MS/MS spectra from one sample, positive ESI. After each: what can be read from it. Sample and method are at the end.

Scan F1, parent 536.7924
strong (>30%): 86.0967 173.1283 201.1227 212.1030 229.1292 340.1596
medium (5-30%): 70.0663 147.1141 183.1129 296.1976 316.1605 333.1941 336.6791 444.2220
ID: Fragments with one fitting formula: 173.1283 C8H17N2O2+, 86.0967 C5H12N+. Often a marker: 86.0967 (leucine or isoleucine immonium); isomers are possible. Formula: undetermined. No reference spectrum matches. It comes off at 3.8 min.

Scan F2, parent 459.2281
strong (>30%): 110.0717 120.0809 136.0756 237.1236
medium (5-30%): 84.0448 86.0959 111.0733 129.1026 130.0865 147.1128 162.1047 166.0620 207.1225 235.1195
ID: Fragments with one fitting formula: 147.1128 C6H15N2O2+, 136.0756 C8H10NO+, 130.0865 C6H12NO2+, 129.1026 C6H13N2O+, 120.0809 C8H10N+, 110.0717 C5H8N3+, 84.0448 C4H6NO+. Often a marker: 136.0756 (tyrosine immonium), 120.0809 (phenylalanine immonium), 110.0717 (histidine immonium); isomers are possible. Formula: undetermined. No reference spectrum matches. It comes off at 3.9 min.

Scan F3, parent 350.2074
strong (>30%): 86.0970 [C5H12N+] 120.0813 [C8H10N+] 157.1327
medium (5-30%): 93.0702 [C7H9+] 103.0546 [C8H7+] 107.0842 121.0853 166.0842 188.0726 244.0887 279.1713 [C15H23N2O3+ (C3H5NO lost)]
weak (<5%): 178.0866 [C10H12NO2+] 191.1143 234.1294
ID: [M+H]+ of C18H27N3O4; a weak lead is Ala-Leu-Phe, CC(C)CC(NC(=O)C(C)N)C(=O)NC(Cc1ccccc1)C(=O)O or something close to it. Estimated probability 0.53. It comes off at 3.9 min.
Ranked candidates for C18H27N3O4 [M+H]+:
- Ala-Leu-Phe, CC(C)CC(NC(=O)C(C)N)C(=O)NC(Cc1ccccc1)C(=O)O: 0.40
- Ala-Ile-Phe, CCC(C)C(NC(=O)C(C)N)C(=O)NC(Cc1ccccc1)C(=O)O: 0.04
- Ala-Phe-Leu, CC(C)CC(NC(=O)C(Cc1ccccc1)NC(=O)C(C)N)C(=O)O: 0.03
- not listed: 0.53

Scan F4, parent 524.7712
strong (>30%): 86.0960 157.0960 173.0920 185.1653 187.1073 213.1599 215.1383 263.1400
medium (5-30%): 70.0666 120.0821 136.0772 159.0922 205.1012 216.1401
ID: Fragments with one fitting formula: 173.0920 C7H13N2O3+, 159.0922 C10H11N2+, 86.0960 C5H12N+. Often a marker: 159.0922 (tryptophan immonium), 86.0960 (leucine or isoleucine immonium); isomers are possible. Formula: undetermined. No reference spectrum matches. It comes off at 4.0 min.

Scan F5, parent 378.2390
strong (>30%): 72.0810 [C4H10N+] 86.0972 [C5H12N+] 120.0810 [C8H10N+] 185.1650 [C10H21N2O+]
medium (5-30%): 129.1019 [C6H13N2O+] 166.0858 [C9H12NO2+] 167.0870 172.1157 173.1253 185.0934 186.1674 213.1592 [C11H21N2O2+] 279.1699 [C15H23N2O3+ (C5H9NO lost)] 299.0306
ID: [M+H]+ of C20H31N3O4; a weak lead is Val-Ile-Phe, CCC(C)C(NC(=O)C(N)C(C)C)C(=O)NC(Cc1ccccc1)C(=O)O or something close to it. Likely class: Polypeptides. Estimated probability 0.52. It comes off at 4.0 min.
Ranked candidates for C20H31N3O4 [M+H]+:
- Val-Leu-Phe, CC(C)CC(NC(=O)C(N)C(C)C)C(=O)NC(Cc1ccccc1)C(=O)O: 0.19
- Val-Ile-Phe, CCC(C)C(NC(=O)C(N)C(C)C)C(=O)NC(Cc1ccccc1)C(=O)O: 0.08
- not listed: 0.73

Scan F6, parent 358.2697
strong (>30%): 86.0966 [C5H12N+] 199.1805 [C11H23N2O+]
medium (5-30%): 105.0702 [C8H9+] 120.0834 132.1042 245.1852
weak (<5%): 110.0710 [C5H8N3+] 227.1752 [C12H23N2O2+] 246.1875
ID: Ion C18H36N3O4+, likely [M+H]+ of C18H35N3O4; structure open. Estimated probability 0.95. It comes off at 4.0 min.
Ranked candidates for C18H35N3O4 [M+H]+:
- Leu-leu-leu, CC(C)CC(N)C(=O)NC(CC(C)C)C(=O)NC(CC(C)C)C(=O)O: 0.15
- Ile-Ile-Ile, CCC(C)C(N)C(=O)NC(C(=O)NC(C(=O)O)C(C)CC)C(C)CC: 0.04
- not listed: 0.81

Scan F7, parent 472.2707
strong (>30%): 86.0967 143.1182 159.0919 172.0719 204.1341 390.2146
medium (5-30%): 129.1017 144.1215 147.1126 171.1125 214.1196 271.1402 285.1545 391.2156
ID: Fragments with one fitting formula: 172.0719 C6H10N3O3+, 159.0919 C10H11N2+, 147.1126 C6H15N2O2+, 143.1182 C7H15N2O+, 86.0967 C5H12N+. Often a marker: 159.0919 (tryptophan immonium), 86.0967 (leucine or isoleucine immonium); isomers are possible. Formula: undetermined. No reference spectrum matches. It comes off at 4.0 min.

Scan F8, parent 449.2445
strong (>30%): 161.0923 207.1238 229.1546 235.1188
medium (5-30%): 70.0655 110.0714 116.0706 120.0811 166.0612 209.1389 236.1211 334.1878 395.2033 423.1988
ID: Reads as magnesium adduct ion (MgC17H37N4O8+). Estimated probability 0.81. It comes off at 4.0 min.

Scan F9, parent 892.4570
strong (>30%): 531.2558 532.2595 892.4533 [precursor]
medium (5-30%): 173.0904 189.0877 230.1151 [C10H12N7+] 284.1381 385.1866 423.1997 [C18H27N6O6+] 494.2740 513.2432 522.2678 669.3342 694.3218
ID: [M+H]+ of C44H61N9O11; a weak lead is CC(C)C(N)C(=O)NC(C(=O)NC(Cc1ccc(O)cc1)C(=O)N1CCCC1C(=O)NC(Cc1c[nH]c2ccccc12)C(=O)NC(C(=O)NC(CCC(N)=O)C(=O)O)C(C)O)C(C)C or something close to it. Estimated probability 0.50. It comes off at 4.0 min.
Ranked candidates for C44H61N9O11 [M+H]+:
- CC(C)C(N)C(=O)NC(C(=O)NC(Cc1ccc(O)cc1)C(=O)N1CCCC1C(=O)NC(Cc1c[nH]c2ccccc12)C(=O)NC(C(=O)NC(CCC(N)=O)C(=O)O)C(C)O)C(C)C: 0.50
- not listed: 0.50

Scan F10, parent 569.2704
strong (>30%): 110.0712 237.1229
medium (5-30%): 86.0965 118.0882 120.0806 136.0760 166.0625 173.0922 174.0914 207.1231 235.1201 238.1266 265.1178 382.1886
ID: Fragments with one fitting formula: 173.0922 C7H13N2O3+, 136.0760 C8H10NO+, 120.0806 C8H10N+, 110.0712 C5H8N3+, 86.0965 C5H12N+. Often a marker: 136.0760 (tyrosine immonium), 120.0806 (phenylalanine immonium), 110.0712 (histidine immonium); isomers are possible. Formula: undetermined. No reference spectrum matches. It comes off at 4.1 min.

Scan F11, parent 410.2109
strong (>30%): 104.0520 172.1150 [C9H18NS+] 217.1366 [C10H21N2OS+]
medium (5-30%): 86.0966 [C5H12N+] 110.0709 [C5H8N3+] 120.0806 [C8H10N+] 129.1049 132.0469 166.0867 [C9H12NO2+] 173.1204 218.1413 236.0392 245.1330 279.1710 [C15H23N2O3+]
ID: Ion C20H32N3O4S+, likely [M+H]+ of C20H31N3O4S; structure open. Estimated probability 0.98. It comes off at 4.1 min.
Ranked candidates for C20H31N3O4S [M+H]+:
- Met-Leu-Phe acetate salt, CSCCC(N)C(=O)NC(CC(C)C)C(=O)NC(Cc1ccccc1)C(=O)O: 0.30
- Met-Ile-Phe, CCC(C)C(NC(=O)C(N)CCSC)C(=O)NC(Cc1ccccc1)C(=O)O: 0.10
- not listed: 0.60

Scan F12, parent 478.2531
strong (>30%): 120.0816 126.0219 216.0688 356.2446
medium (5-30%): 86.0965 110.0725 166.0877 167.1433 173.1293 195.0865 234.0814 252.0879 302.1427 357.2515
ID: Fragments with one fitting formula: 167.1433 C11H19O+, 86.0965 C5H12N+. Often a marker: 86.0965 (leucine or isoleucine immonium); isomers are possible. Formula: undetermined. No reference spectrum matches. It comes off at 4.1 min.

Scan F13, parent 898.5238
strong (>30%): 540.3397 541.3412 898.5216 [precursor]
medium (5-30%): 173.0924 [C7H13N2O3+] 189.0857 296.1622 [C15H18N7+] 341.1804 [C14H29O9+] 542.3484 [C32H48NO6+] 627.3706 767.4327
weak (<5%): 230.1145 254.1508 [C12H20N3O3+] 409.2486 [C25H33N2O3+] 749.4272 [C33H61N6O13+]
ID: Tentative composition C41H72N9O13+. Estimated probability 0.57. It comes off at 4.1 min.

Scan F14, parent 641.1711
strong (>30%): 181.0495 [C9H9O4+]
medium (5-30%): 167.0701 [C9H11O3+] 182.0532 209.0806 [C11H13O4+]
ID: Tentative composition C28H33O17+. Estimated probability 0.67. It comes off at 4.2 min.

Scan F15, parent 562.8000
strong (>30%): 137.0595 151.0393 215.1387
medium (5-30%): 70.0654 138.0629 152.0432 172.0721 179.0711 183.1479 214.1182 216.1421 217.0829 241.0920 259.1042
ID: Fragments with one fitting formula: 172.0721 C6H10N3O3+, 70.0654 C4H8N+. Often a marker: 70.0654 (proline immonium); isomers are possible. Formula: undetermined. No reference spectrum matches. It comes off at 4.2 min.

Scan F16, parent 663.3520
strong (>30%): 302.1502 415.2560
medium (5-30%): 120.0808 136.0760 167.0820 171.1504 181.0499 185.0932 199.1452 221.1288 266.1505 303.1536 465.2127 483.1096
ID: Fragments with one fitting formula: 167.0820 C8H11N2O2+, 136.0760 C8H10NO+, 120.0808 C8H10N+. Often a marker: 136.0760 (tyrosine immonium); isomers are possible. Formula: undetermined. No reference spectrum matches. It comes off at 4.2 min.

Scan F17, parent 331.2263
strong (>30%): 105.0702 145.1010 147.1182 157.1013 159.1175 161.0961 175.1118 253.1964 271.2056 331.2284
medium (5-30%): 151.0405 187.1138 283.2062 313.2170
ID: Losses from the precursor: H2O to 313.2170, C2H4O2 to 271.2056. Formula candidates: C21H31O3+ (score 0.92, explains 59%). If C21H31O3+: assigned ions: 313.2170 C21H29O2+, 283.2062 C20H27O+, 271.2056 C19H27O+, 253.1964 C19H25+, 175.1118 C12H15O+, 161.0961 C11H13O+, 159.1175 C12H15+, 157.1013 C12H13+, 145.1010 C11H13+, 105.0702 C8H9+. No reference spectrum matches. It comes off at 4.3 min.

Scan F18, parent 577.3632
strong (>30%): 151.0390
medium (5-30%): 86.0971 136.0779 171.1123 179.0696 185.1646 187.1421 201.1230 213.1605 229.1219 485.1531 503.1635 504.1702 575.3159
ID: Fragments with one fitting formula: 86.0971 C5H12N+. Often a marker: 86.0971 (leucine or isoleucine immonium); isomers are possible. Formula: undetermined. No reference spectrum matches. It comes off at 4.3 min.

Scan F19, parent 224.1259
strong (>30%): 120.0809 [C8H10N+]
medium (5-30%): 103.0542 [C8H7+] 121.0861
ID: Ion C10H19NNaO3+, likely [M+Na]+ of C10H19NO3; structure open. Another ion of the same compound would help confirm this. Estimated probability 0.86. It comes off at 4.3 min.

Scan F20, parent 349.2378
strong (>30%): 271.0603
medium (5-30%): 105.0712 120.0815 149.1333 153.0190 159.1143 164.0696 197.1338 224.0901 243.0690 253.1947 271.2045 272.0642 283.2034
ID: Composition C21H33O4+; not identified further. This scan alone may not settle the call. Some main peaks are unassigned, so the spectrum may be mixed. It comes off at 4.3 min.

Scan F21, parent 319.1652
strong (>30%): 148.0756 [C9H10NO+] 166.0861 [C9H12NO2+] 194.0812 [C10H12NO3+]
medium (5-30%): 106.0654 [C7H8N+] 124.0762 [C7H10NO+] 134.0593 [C8H8NO+] 135.0688 149.0797 176.0688 195.0835 255.0642 259.1412 277.0439
weak (<5%): 167.0899
ID: Ion C17H23N2O4+, likely [M+H]+ of C17H22N2O4; structure open. Estimated probability 0.87. It comes off at 4.4 min.

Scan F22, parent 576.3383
strong (>30%): 255.0661
medium (5-30%): 86.0963 [C5H12N+] 120.0814 [C8H10N+] 166.0883 216.1219 256.0680 274.0393 283.0435 319.0392 321.1681 323.1838 [C16H25N3O4+•] 337.0493 341.0519 383.1791
ID: Ion C29H46N5O7+, likely [M+H]+ of C29H45N5O7; structure open. This scan alone may not settle the call. Estimated probability 0.76. It comes off at 4.4 min.

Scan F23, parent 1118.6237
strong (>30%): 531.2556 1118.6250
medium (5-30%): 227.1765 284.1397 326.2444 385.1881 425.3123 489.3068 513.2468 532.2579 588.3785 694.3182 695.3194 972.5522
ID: Tentative composition C56H84N11O13+. Some main peaks are unassigned, so the spectrum may be mixed. It comes off at 4.6 min.

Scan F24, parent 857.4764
strong (>30%): 302.1508 [C16H20N3O3+] 330.1667 443.2502 556.3347 [C26H46N5O8+]
medium (5-30%): 201.1232 [C9H17N2O3+] 303.1506 312.1574 [C15H18N7O+] 344.1825 415.2523 [C14H35N6O8+] 425.2390 444.2527 457.2636 528.3383 557.3353
ID: Tentative composition C42H65N8O11+. Estimated probability 0.65. It comes off at 4.6 min.

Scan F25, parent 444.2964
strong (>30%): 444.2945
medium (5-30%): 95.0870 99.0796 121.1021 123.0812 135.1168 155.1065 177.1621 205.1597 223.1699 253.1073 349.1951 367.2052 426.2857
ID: Tentative composition C23H42NO7+. This scan alone may not settle the call. It comes off at 4.6 min.

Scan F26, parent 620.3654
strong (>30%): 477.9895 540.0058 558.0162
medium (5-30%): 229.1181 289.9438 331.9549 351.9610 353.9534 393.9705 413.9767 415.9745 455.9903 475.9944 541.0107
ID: Composition C31H50N5O8+; not identified further. This scan alone may not settle the call. Some main peaks are unassigned, so the spectrum may be mixed. It comes off at 4.7 min.

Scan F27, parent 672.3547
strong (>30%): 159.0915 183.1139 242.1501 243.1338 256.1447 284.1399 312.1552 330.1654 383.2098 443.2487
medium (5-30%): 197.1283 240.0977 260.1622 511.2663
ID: Fragments with one fitting formula: 159.0915 C10H11N2+. Often a marker: 159.0915 (tryptophan immonium); isomers are possible. Formula: undetermined. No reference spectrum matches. It comes off at 4.7 min.

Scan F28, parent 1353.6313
strong (>30%): 109.0286 [C6H5O2+] 127.0387 [C6H7O3+] 169.0499 [C8H9O4+] 187.0600 [C8H11O5+] 247.0812 [C10H15O7+] 421.3460 [C30H45O+] 439.3572 [C30H47O2+] 457.3683 [C30H49O3+]
medium (5-30%): 145.0490 [C6H9O4+] 163.0608 [C6H11O5+] 379.1220 422.3491 440.3582 458.3687
ID: Ion C63H101O31+, likely [M+H]+ of C63H100O31; structure open. Likely class: Organooxygen compounds. Estimated probability 0.89. It comes off at 4.8 min.
Ranked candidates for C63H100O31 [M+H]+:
- CC(=O)OCC1OC(OC2C(O)COC(OC3C(O)C(C)(C)CC4C5=CCC6C7(C)CCC(OC8OC(C(=O)O)C(O)C(O)C8OC8OC(CO)C(O)C(O)C8OC8OC(CO)C(O)C(O)C8O)C(C)(CO)C7CCC6(C)C5(C)CCC43C)C2O)C(O)C(O)C1OC(C)=O (in silico): 0.07
- CC(=O)OCC1OC(OC2C(O)COC(OC3C(O)C(C)(C)CC4C5=CCC6C7(C)CCC(OC8OC(C(=O)O)C(O)C(O)C8OC8OC(CO)C(O)C(O)C8OC8OC(CO)C(O)C(O)C8O)C(C)(CO)C7CCC6(C)C5(C)CCC43C)C2O)C(O)C(OC(C)=O)C1O (in silico): 0.05
- not listed: 0.88

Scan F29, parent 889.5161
strong (>30%): 227.1751 [C12H23N2O2+] 302.1498 [C16H20N3O3+] 326.2449 [C17H32N3O3+] 425.3138 465.2132 588.3744
medium (5-30%): 303.1518 376.2250 397.3195 466.2156 475.2898 489.3064 560.3805 889.5176 [precursor]
ID: [M+H]+ of C47H68N8O9; a weak lead is CC(C)CC(N)C(=O)NC(CC(C)C)C(=O)NC(C(=O)NC(C(=O)NC(Cc1ccc(O)cc1)C(=O)N1CCCC1C(=O)NC(Cc1c[nH]c2ccccc12)C(=O)O)C(C)C)C(C)C or something close to it. Likely class: Polypeptides. Estimated probability 0.67. It comes off at 4.8 min.
Ranked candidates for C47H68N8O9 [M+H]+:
- CC(C)CC(N)C(=O)NC(CC(C)C)C(=O)NC(C(=O)NC(C(=O)NC(Cc1ccc(O)cc1)C(=O)N1CCCC1C(=O)NC(Cc1c[nH]c2ccccc12)C(=O)O)C(C)C)C(C)C: 0.67
- not listed: 0.33

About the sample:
Organism: Acinonyx jubatus
Acquired on: maXis
Study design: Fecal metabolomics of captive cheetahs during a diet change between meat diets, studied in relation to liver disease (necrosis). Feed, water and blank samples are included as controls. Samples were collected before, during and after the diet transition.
Method: C18 positive ESI maXis
Material: feces
Health: healthy
Data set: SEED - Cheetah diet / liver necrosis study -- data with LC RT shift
